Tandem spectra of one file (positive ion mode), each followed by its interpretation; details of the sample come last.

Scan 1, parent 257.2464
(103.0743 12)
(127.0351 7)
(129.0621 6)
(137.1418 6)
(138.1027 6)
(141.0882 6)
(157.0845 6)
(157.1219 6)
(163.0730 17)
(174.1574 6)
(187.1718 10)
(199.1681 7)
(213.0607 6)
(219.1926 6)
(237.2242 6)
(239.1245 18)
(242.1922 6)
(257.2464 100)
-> Tentative composition C16H33O2+. A better scan would help confirm this. RT 42 s.

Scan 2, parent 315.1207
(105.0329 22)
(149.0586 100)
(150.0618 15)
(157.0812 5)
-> [M+H]+ of C18H18O5, probably Diethylene glycol dibenzoate, O=C(OCCOCCOC(=O)c1ccccc1)c1ccccc1. A better scan would help confirm this. RT 46 s.
Possible structures for C18H18O5 [M+H]+ (probability): Diethylene glycol dibenzoate, O=C(OCCOCCOC(=O)c1ccccc1)c1ccccc1 (0.80); something else (0.20)
Peak formulas, by exact mass: m/z 105.0329 C7H5O+ benzoyl; m/z 149.0586 C9H9O2+ (piece *CCOC(=O)c1ccccc1)

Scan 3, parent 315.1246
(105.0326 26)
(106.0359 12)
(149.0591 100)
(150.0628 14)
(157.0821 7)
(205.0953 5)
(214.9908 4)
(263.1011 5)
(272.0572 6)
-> [M+H]+ of C18H18O5, probably Diethylene glycol dibenzoate, O=C(OCCOCCOC(=O)c1ccccc1)c1ccccc1. RT 47 s.
Possible structures for C18H18O5 [M+H]+ (probability): Diethylene glycol dibenzoate, O=C(OCCOCCOC(=O)c1ccccc1)c1ccccc1 (0.85); something else (0.15)
Peak formulas, by exact mass: m/z 105.0326 C7H5O+ benzoyl; m/z 149.0591 C9H9O2+ (piece *CCOC(=O)c1ccccc1)

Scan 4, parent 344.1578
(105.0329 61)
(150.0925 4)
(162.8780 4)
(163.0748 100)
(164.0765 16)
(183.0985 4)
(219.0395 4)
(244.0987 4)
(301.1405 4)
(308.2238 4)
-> [M+H]+ of C20H22O5; a weak lead is Di(propylene glycol) dibenzoate, CC(COCC(C)OC(=O)c1ccccc1)OC(=O)c1ccccc1 or something close to it. What was isolated is the M+1 isotope of that ion. RT 63 s.

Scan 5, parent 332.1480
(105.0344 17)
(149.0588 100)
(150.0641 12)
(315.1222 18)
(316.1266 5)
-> Likely Diethylene glycol dibenzoate, O=C(OCCOCCOC(=O)c1ccccc1)c1ccccc1 or a close isomer (C18H18O5, [M+NH4]+). Likely class: Benzene and substituted derivatives. RT 85 s.
Possible structures for C18H18O5 [M+NH4]+ (probability): Diethylene glycol dibenzoate, O=C(OCCOCCOC(=O)c1ccccc1)c1ccccc1 (0.41); something else (0.59)
Peak formulas, by exact mass: m/z 105.0344 C7H5O+; m/z 149.0588 C9H9O2+; m/z 315.1222 C18H19O5+ (loss of NH3)

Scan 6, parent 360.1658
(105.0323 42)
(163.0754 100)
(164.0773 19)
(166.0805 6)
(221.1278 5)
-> Likely formula C16H22O8 ([M+NH4]+, ion C16H26NO8+). A better scan would help confirm this. RT 89 s.
Peak formulas, by exact mass: m/z 105.0323 C7H5O+; m/z 163.0754 C10H11O2+

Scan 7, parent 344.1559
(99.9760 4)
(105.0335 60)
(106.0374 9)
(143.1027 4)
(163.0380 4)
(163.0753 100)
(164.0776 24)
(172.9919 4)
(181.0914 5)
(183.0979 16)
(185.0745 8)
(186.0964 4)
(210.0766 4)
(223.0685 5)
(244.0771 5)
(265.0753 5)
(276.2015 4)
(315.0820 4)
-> [M+H]+ of C20H22O5; a weak lead is Di(propylene glycol) dibenzoate, CC(COCC(C)OC(=O)c1ccccc1)OC(=O)c1ccccc1 or something close to it. What was isolated is the M+1 isotope of that ion. RT 89 s.

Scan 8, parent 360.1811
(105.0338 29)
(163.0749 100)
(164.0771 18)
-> Likely Di(propylene glycol) dibenzoate, CC(COCC(C)OC(=O)c1ccccc1)OC(=O)c1ccccc1 or a close isomer (C20H22O5, [M+NH4]+). Likely class: Benzene and substituted derivatives. RT 92 s.
Possible structures for C20H22O5 [M+NH4]+ (probability): Di(propylene glycol) dibenzoate, CC(COCC(C)OC(=O)c1ccccc1)OC(=O)c1ccccc1 (0.31); 2-(2-benzoyloxypropoxy)propyl benzoate, CC(COC(=O)c1ccccc1)OCC(C)OC(=O)c1ccccc1 (0.14); 2-(1-benzoyloxypropan-2-yloxy)propyl benzoate, CC(COC(=O)c1ccccc1)OC(C)COC(=O)c1ccccc1 (0.06); 3-(3-benzoyloxypropoxy)propyl benzoate, O=C(OCCCOCCCOC(=O)c1ccccc1)c1ccccc1 (0.04); something else (0.45)
Peak formulas, by exact mass: m/z 105.0338 C7H5O+; m/z 163.0749 C10H11O2+

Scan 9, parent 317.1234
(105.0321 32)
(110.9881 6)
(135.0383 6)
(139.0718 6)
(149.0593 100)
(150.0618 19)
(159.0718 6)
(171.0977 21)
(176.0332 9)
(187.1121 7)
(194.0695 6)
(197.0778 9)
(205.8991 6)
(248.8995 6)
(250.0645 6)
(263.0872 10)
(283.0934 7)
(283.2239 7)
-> Tentative composition C14H21O8+. The call may need more than this one scan. RT 108 s.
Peak formulas, by exact mass: m/z 105.0321 C7H5O+; m/z 149.0593 C9H9O2+; m/z 187.1121 C13H15O+; m/z 197.0778 C10H13O4+; m/z 263.0872 C14H15O5+ (loss of 3 H2O)

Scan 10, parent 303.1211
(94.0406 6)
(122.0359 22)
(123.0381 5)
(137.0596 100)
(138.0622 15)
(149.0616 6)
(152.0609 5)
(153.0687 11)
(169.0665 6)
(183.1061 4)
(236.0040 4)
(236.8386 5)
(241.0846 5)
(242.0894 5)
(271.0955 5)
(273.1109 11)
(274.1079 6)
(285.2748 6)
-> Likely formula C17H18O5 ([M+H]+, ion C17H19O5+). RT 126 s.
Peak formulas, by exact mass: m/z 137.0596 C8H9O2+; m/z 153.0687 C12H9+; m/z 241.0846 C15H13O3+ (loss of C2H6O2); m/z 271.0955 C16H15O4+ (loss of CH4O); m/z 273.1109 C16H17O4+ (loss of CH2O)

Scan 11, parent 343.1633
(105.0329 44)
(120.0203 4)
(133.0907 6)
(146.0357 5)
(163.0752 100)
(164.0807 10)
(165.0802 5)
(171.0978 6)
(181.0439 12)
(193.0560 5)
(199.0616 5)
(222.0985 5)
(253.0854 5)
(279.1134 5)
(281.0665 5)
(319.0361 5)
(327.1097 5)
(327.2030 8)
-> Tentative composition C19H23N2O4+. RT 128 s.
Peak formulas, by exact mass: m/z 105.0329 C7H5O+; m/z 163.0752 C10H11O2+; m/z 253.0854 C16H13O3+ (loss of C3H10N2O); m/z 279.1134 C17H15N2O2+ (loss of C2H8O2)

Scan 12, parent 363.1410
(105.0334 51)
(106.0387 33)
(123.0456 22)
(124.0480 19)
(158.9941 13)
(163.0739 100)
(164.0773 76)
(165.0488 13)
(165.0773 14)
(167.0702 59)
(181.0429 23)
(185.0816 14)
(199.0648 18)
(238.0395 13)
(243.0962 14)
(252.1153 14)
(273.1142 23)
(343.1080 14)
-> Tentative composition C19H23O7+. A better scan would help confirm this. Some main peaks are unassigned, so the spectrum may be mixed. RT 128 s.

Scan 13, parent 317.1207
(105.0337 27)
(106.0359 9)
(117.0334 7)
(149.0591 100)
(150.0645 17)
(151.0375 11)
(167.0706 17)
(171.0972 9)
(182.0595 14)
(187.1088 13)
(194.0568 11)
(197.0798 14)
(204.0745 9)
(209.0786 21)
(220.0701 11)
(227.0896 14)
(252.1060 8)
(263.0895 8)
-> Likely formula C14H20O8 ([M+H]+, ion C14H21O8+). A better scan would help confirm this. RT 130 s.
Peak formulas, by exact mass: m/z 105.0337 C7H5O+; m/z 117.0334 C8H5O+; m/z 149.0591 C9H9O2+; m/z 151.0375 C8H7O3+; m/z 167.0706 C9H11O3+; m/z 187.1088 C13H15O+; m/z 197.0798 C10H13O4+; m/z 209.0786 C11H13O4+; m/z 227.0896 C11H15O5+ (loss of C3H6O3); m/z 263.0895 C14H15O5+ (loss of 3 H2O)

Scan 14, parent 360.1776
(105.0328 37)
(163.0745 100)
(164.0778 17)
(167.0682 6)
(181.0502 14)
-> Likely Di(propylene glycol) dibenzoate, CC(COCC(C)OC(=O)c1ccccc1)OC(=O)c1ccccc1 or a close isomer (C20H22O5, [M+NH4]+). Likely class: Benzene and substituted derivatives. RT 130 s.
Possible structures for C20H22O5 [M+NH4]+ (probability): Di(propylene glycol) dibenzoate, CC(COCC(C)OC(=O)c1ccccc1)OC(=O)c1ccccc1 (0.30); 2-(2-benzoyloxypropoxy)propyl benzoate, CC(COC(=O)c1ccccc1)OCC(C)OC(=O)c1ccccc1 (0.14); 2-(1-benzoyloxypropan-2-yloxy)propyl benzoate, CC(COC(=O)c1ccccc1)OC(C)COC(=O)c1ccccc1 (0.06); 3-(3-benzoyloxypropoxy)propyl benzoate, O=C(OCCCOCCCOC(=O)c1ccccc1)c1ccccc1 (0.04); something else (0.46)
Peak formulas, by exact mass: m/z 105.0328 C7H5O+; m/z 163.0745 C10H11O2+; m/z 167.0682 C9H11O3+; m/z 181.0502 C9H9O4+

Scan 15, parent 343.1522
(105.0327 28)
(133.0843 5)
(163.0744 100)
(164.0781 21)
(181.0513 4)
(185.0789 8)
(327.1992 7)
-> Likely Di(propylene glycol) dibenzoate, CC(COCC(C)OC(=O)c1ccccc1)OC(=O)c1ccccc1 or a close isomer (C20H22O5, [M+H]+). Likely class: Benzene and substituted derivatives. RT 131 s.
Possible structures for C20H22O5 [M+H]+ (probability): Di(propylene glycol) dibenzoate, CC(COCC(C)OC(=O)c1ccccc1)OC(=O)c1ccccc1 (0.29); 2-(2-benzoyloxypropoxy)propyl benzoate, CC(COC(=O)c1ccccc1)OCC(C)OC(=O)c1ccccc1 (0.11); 3-(3-benzoyloxypropoxy)propyl benzoate, O=C(OCCCOCCCOC(=O)c1ccccc1)c1ccccc1 (0.10); 2-(1-benzoyloxypropan-2-yloxy)propyl benzoate, CC(COC(=O)c1ccccc1)OC(C)COC(=O)c1ccccc1 (0.09); something else (0.41)
Peak formulas, by exact mass: m/z 105.0327 C7H5O+; m/z 163.0744 C10H11O2+; m/z 185.0789 C9H13O4+

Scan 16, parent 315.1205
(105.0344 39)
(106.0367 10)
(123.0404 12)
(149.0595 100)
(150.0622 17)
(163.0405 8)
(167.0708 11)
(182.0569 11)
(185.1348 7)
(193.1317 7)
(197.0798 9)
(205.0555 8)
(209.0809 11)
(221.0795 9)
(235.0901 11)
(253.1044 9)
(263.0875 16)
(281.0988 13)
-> Tentatively Diethylene glycol dibenzoate, O=C(OCCOCCOC(=O)c1ccccc1)c1ccccc1 (C18H18O5, [M+H]+). A better scan would help confirm this. RT 132 s.
Possible structures for C18H18O5 [M+H]+ (probability): Diethylene glycol dibenzoate, O=C(OCCOCCOC(=O)c1ccccc1)c1ccccc1 (0.68); something else (0.32)
Peak formulas, by exact mass: m/z 105.0344 C7H5O+; m/z 149.0595 C9H9O2+; m/z 167.0708 C9H11O3+; m/z 197.0798 C10H13O4+; m/z 209.0809 C11H13O4+; m/z 221.0795 C12H13O4+ (loss of C6H6O); m/z 263.0875 C14H15O5+ (loss of C4H4)

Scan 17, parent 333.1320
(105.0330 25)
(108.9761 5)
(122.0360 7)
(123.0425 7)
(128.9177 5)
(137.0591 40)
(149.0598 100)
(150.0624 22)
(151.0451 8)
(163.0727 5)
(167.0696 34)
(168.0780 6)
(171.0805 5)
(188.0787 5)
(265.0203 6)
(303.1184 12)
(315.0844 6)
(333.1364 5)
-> Tentative composition C18H21O6+. A better scan would help confirm this. RT 133 s.
Peak formulas, by exact mass: m/z 105.0330 C7H5O+; m/z 108.9761 CHO6+; m/z 123.0425 C7H7O2+; m/z 137.0591 C8H9O2+; m/z 149.0598 C9H9O2+; m/z 163.0727 C10H11O2+; m/z 167.0696 C9H11O3+; m/z 171.0805 C12H11O+; m/z 303.1184 C17H19O5+ (loss of CH2O)

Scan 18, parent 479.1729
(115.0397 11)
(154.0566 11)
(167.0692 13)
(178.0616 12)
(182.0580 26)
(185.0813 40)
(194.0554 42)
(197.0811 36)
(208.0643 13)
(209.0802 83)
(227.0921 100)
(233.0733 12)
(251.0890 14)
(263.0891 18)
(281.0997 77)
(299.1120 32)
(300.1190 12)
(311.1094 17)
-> Likely Kelampayoside A, COc1cc(OC2OC(COC3OCC(O)(CO)C3O)C(O)C(O)C2O)cc(OC)c1OC or a close isomer (C20H30O13, [M+H]+). Likely class: Organooxygen compounds. RT 134 s.
Possible structures for C20H30O13 [M+H]+ (probability): Kelampayoside A, COc1cc(OC2OC(COC3OCC(O)(CO)C3O)C(O)C(O)C2O)cc(OC)c1OC (0.23); COc1cc(OC2OC(COC3OCC(O)C(O)C3O)C(O)C(O)C2O)cc(OC)c1OC (0.03); something else (0.74)
Peak formulas, by exact mass: m/z 115.0397 C5H7O3+; m/z 167.0692 C9H11O3+; m/z 185.0813 C9H13O4+; m/z 197.0811 C10H13O4+; m/z 209.0802 C11H13O4+; m/z 227.0921 C11H15O5+; m/z 251.0890 C13H15O5+; m/z 263.0891 C14H15O5+; m/z 281.0997 C14H17O6+; m/z 299.1120 C14H19O7+; m/z 311.1094 C15H19O7+

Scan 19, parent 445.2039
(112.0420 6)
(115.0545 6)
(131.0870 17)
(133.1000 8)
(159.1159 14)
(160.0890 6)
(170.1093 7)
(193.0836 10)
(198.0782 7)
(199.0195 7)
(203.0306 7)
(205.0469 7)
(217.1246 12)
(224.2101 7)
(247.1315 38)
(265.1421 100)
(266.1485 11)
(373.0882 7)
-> [M+H]+ of C21H32O10; a weak lead is dihydrophaseic acid 4-O-glucoside, CC(C=CC1(O)C2(C)COC1(C)CC(OC1OC(CO)C(O)C(O)C1O)C2)=CC(=O)O or something close to it. RT 136 s.
Possible structures for C21H32O10 [M+H]+ (probability): dihydrophaseic acid 4-O-glucoside, CC(C=CC1(O)C2(C)COC1(C)CC(OC1OC(CO)C(O)C(O)C1O)C2)=CC(=O)O (0.60); something else (0.40)
Peak formulas, by exact mass: m/z 115.0545 C9H7+; m/z 133.1000 C10H13+; m/z 159.1159 C12H15+; m/z 193.0836 C11H13O3+; m/z 203.0306 C11H7O4+; m/z 205.0469 C11H9O4+; m/z 247.1315 C15H19O3+; m/z 265.1421 C15H21O4+

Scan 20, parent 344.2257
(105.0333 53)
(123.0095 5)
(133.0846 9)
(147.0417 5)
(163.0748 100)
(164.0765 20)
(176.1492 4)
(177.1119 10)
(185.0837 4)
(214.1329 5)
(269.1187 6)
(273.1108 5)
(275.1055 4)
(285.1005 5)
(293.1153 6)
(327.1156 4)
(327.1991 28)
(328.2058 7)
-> [M+NH4]+ of C14H30O8, probably heptaethylene glycol, OCCOCCOCCOCCOCCOCCOCCO. A better scan would help confirm this. RT 136 s.
Possible structures for C14H30O8 [M+NH4]+ (probability): heptaethylene glycol, OCCOCCOCCOCCOCCOCCOCCO (0.77); something else (0.23)
Peak formulas, by exact mass: m/z 105.0333 C7H5O+; m/z 133.0846 C6H13O3+ (piece *CCOCCOCCO); m/z 147.0417 C9H7O2+; m/z 163.0748 C10H11O2+; m/z 177.1119 C8H17O4+ (piece *CCOCCOCCOCCO); m/z 327.1991 C14H31O8+ (loss of NH3)

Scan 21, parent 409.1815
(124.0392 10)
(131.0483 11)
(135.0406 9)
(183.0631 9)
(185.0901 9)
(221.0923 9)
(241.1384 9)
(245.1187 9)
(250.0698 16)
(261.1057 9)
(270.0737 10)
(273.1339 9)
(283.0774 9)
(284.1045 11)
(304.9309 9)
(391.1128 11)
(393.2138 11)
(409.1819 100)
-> Tentative composition C19H30NaO8+. Another ion of the same compound would help confirm this. RT 139 s.

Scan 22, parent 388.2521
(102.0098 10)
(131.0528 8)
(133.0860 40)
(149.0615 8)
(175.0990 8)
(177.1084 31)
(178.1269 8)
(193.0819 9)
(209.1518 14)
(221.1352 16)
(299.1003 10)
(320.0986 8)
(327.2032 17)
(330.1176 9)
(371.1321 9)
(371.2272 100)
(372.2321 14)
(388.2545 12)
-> [M+NH4]+ of C16H34O9, probably Octaethylene glycol, OCCOCCOCCOCCOCCOCCOCCOCCO. Likely class: Organooxygen compounds. A better scan would help confirm this. RT 145 s.
Possible structures for C16H34O9 [M+NH4]+ (probability): Octaethylene glycol, OCCOCCOCCOCCOCCOCCOCCOCCO (0.81); something else (0.19)
Peak formulas, by exact mass: m/z 133.0860 C6H13O3+ (piece *CCOCCOCCO); m/z 209.1518 C13H21O2+; m/z 327.2032 C14H31O8+ (piece *OCCOCCOCCOCCOCCOCCOCCO); m/z 371.2272 C16H35O9+ (loss of NH3); m/z 388.2545 C16H38NO9+ (precursor)

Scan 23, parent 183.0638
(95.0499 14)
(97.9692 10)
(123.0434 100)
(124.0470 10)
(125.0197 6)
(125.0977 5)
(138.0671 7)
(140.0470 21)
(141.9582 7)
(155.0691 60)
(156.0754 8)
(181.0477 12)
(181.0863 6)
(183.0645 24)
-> Tentatively Syringaldehyde, COc1cc(C=O)cc(OC)c1O (C9H10O4, [M+H]+). Likely class: Phenols. RT 150 s.
Possible structures for C9H10O4 [M+H]+ (probability): Syringaldehyde, COc1cc(C=O)cc(OC)c1O (0.67); something else (0.33)
Peak formulas, by exact mass: m/z 95.0499 C6H7O+ (loss of C3H4O3); m/z 123.0434 C7H7O2+ (loss of C2H4O2); m/z 155.0691 C8H11O3+ (loss of CO); m/z 183.0645 C9H11O4+ (precursor)

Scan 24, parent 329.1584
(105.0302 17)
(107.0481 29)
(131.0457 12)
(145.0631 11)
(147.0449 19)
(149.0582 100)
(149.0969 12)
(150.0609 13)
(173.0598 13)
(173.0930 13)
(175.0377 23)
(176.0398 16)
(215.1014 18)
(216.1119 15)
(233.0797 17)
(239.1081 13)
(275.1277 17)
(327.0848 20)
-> Likely formula C16H24O7 ([M+H]+, ion C16H25O7+). A better scan would help confirm this. RT 150 s.
Possible structures for C16H24O7 [M+H]+ (probability): CC(O)CCc1ccc(OC2OC(CO)C(O)C(O)C2O)cc1 (0.10); something else (0.90)
Peak formulas, by exact mass: m/z 107.0481 C7H7O+; m/z 145.0631 C10H9O+; m/z 147.0449 C9H7O2+; m/z 149.0582 C9H9O2+; m/z 149.0969 C10H13O+; m/z 173.0598 C11H9O2+; m/z 175.0377 C10H7O3+; m/z 233.0797 C13H13O4+ (loss of C3H12O3); m/z 239.1081 C16H15O2+ (loss of H10O5); m/z 275.1277 C16H19O4+ (loss of 3 H2O)

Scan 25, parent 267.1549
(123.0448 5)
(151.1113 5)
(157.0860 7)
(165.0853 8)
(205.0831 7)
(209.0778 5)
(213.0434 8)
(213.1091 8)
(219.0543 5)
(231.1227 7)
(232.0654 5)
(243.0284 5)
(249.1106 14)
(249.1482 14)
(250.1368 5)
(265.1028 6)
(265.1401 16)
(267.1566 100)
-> Tentative composition C13H24NaO4+. A better scan would help confirm this. RT 151 s.

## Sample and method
Sample origin: Homo sapiens
MS platform: maXis
Preparation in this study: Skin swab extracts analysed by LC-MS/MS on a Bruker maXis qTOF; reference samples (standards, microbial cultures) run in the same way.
Material: skin swab
Data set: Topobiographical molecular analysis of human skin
